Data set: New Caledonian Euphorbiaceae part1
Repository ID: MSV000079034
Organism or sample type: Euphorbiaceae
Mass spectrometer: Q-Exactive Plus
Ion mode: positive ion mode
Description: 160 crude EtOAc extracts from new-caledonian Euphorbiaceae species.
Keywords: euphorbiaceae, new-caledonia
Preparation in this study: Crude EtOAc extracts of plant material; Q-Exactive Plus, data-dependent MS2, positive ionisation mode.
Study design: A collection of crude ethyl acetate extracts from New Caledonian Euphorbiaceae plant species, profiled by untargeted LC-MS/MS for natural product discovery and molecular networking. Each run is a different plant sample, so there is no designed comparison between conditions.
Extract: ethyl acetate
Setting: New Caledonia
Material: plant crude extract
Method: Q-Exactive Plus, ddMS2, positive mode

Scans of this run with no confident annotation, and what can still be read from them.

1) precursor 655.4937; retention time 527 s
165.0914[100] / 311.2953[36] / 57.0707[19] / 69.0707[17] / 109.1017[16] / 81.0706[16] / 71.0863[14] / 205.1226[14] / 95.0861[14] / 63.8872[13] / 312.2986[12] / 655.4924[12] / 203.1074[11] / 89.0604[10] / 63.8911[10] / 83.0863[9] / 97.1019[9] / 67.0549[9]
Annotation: Small ions: 109.1017 C8H13+, 97.1019 C7H13+, 95.0861 C7H11+, 89.0604 C4H9O2+, 83.0863 C6H11+, 81.0706 C6H9+, 71.0863 C5H11+, 69.0707 C5H9+, 67.0549 C5H7+, 57.0707 C4H9+.

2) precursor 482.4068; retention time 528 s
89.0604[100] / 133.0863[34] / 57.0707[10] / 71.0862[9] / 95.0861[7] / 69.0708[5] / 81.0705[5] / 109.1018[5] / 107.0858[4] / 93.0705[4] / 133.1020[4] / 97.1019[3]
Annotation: Small ions: 109.1018 C8H13+, 95.0861 C7H11+, 89.0604 C4H9O2+, 81.0705 C6H9+, 71.0862 C5H11+, 69.0708 C5H9+, 57.0707 C4H9+.

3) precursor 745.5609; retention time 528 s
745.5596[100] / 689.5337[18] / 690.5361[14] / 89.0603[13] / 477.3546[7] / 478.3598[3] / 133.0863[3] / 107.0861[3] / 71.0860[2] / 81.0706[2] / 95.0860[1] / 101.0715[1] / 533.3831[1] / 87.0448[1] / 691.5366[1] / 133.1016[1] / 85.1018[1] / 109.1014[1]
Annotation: Small ions: 109.1014 C8H13+, 107.0861 C8H11+, 101.0715 C4H9N2O+, 95.0860 C7H11+, 89.0603 C4H9O2+, 87.0448 C4H7O2+, 85.1018 C6H13+, 81.0706 C6H9+, 71.0860 C5H11+.
